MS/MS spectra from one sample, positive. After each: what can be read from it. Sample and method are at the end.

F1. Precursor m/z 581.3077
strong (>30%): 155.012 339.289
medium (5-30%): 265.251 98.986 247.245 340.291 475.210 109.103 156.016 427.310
Likely the lipid LPI 18:1 (C27H51O12P, [M+H-H2O]+). A better scan would help confirm this. Estimated probability 0.71. RT 5.8 min.
Fragment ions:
  98.986 = H4O4P+
  109.103 = C8H13+
  247.245 = C18H31+
  265.251 = C18H33O+
  339.289 = C21H39O3+
  427.310 = C24H43O6+

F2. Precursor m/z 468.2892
strong (>30%): 327.276
medium (5-30%): 296.282 328.279 155.005
weak (<5%): 297.284 173.014 98.981 142.021 337.260 253.242
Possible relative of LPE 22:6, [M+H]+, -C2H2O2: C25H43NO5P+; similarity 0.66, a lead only. RT 6.3 min.

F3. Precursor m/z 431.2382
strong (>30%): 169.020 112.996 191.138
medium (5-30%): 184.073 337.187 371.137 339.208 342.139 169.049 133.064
Best ion formula, uncertain: C23H36NaO6+. This ion alone may not settle the call. Much of the strong signal is not assigned to this ion. RT 6.3 min.

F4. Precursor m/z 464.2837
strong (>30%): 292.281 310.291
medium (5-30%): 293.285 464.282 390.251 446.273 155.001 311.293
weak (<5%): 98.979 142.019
Best ion formula, uncertain: C26H42NO4S+. A better scan would help confirm this. RT 6.4 min.

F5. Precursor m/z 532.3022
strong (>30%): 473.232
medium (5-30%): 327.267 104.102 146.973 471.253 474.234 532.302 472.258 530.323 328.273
Best ion formula, uncertain: C24H48NNaO8P+. Estimated probability 0.55. RT 6.4 min.
Fragment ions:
  471.253 = C22H41NaO7P+ (C2H7NO lost)
  473.232 = C21H39NaO8P+ (C3H9N lost)
  532.302 = precursor

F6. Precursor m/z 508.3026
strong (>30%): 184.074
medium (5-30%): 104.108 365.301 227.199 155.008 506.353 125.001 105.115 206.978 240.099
Likely the lipid PE 19:1 (C24H46NO8P, [M+H]+). A better scan would help confirm this. Estimated probability 0.71. RT 6.5 min.
Fragment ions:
  104.108 = C5H14NO+
  125.001 = C2H6O4P+
  184.074 = C5H15NO4P+
  227.199 = C14H27O2+
  240.099 = C8H19NO5P+

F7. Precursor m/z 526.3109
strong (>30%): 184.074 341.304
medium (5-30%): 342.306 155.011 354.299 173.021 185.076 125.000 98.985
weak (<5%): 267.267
Tentatively the lipid LPS 18:0 (C24H48NO9P, [M+H]+). A better scan would help confirm this. Estimated probability 0.52. RT 6.6 min.
Fragment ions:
  98.985 = H4O4P+
  125.000 = C2H6O4P+
  155.011 = C3H8O5P+
  173.021 = C3H10O6P+
  184.074 = C5H15NO4P+
  341.304 = C21H41O3+
  354.299 = C21H40NO3+

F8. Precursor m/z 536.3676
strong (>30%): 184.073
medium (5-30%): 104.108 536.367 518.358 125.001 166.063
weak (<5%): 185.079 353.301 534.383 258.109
Tentatively the lipid LPC 19:1 (C27H54NO7P, [M+H]+). Estimated probability 0.52. RT 6.6 min.
Fragment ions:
  104.108 = C5H14NO+
  125.001 = C2H6O4P+
  166.063 = C5H13NO3P+
  184.073 = C5H15NO4P+
  518.358 = C27H53NO6P+ (H2O lost)

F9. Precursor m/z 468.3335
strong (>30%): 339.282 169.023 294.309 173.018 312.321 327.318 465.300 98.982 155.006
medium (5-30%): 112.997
Mass differences fit C2H8NO4P to 327.318. RT 6.9 min.

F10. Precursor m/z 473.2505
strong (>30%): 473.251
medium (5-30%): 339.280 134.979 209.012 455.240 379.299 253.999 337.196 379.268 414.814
Candidate ion formulas, none certain: C23H41N2O4S2+ (87% of fragment height). Mass differences fit H2O to 455.240. RT 7.0 min.

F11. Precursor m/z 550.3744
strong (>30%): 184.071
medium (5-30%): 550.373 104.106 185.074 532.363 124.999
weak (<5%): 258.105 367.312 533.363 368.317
Fragments with one fitting formula: 104.106 C5H14NO+. Possible markers: 104.106 (choline). RT 7.0 min.

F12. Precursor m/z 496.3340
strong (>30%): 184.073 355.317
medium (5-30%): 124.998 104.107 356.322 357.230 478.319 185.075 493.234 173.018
Ion formula C24H51NO7P+; adduct and structure open. A better scan would help confirm this. Estimated probability 0.95. RT 7.1 min.
Fragment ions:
  104.107 = C5H14NO+
  184.073 = C5H15NO4P+

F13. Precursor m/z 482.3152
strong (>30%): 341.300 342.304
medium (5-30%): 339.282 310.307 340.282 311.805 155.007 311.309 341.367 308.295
Mass differences fit C2H8NO4P to 341.300. RT 7.3 min.

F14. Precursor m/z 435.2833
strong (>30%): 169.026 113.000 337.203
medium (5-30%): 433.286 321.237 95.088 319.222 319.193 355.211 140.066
Best ion formula, uncertain: C22H44O6P+. A better scan would help confirm this. Estimated probability 0.68. RT 7.5 min.
Fragment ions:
  95.088 = C7H11+
  113.000 = CH6O4P+
  169.026 = C4H10O5P+

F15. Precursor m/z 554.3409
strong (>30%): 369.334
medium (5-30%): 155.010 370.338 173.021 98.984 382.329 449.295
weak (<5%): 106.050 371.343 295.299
Likely the lipid LPS 20:0 (C26H52NO9P, [M+H]+). Estimated probability 0.75. RT 7.5 min.
Fragment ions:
  98.984 = H4O4P+
  106.050 = C3H8NO3+
  155.010 = C3H8O5P+
  173.021 = C3H10O6P+
  295.299 = C20H39O+
  449.295 = C26H41O6+

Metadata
Organism: Homo sapiens
Mass spectrometer: maXis
Material: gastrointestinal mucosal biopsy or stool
Method: organic extract, maXis
Title: Human dataset
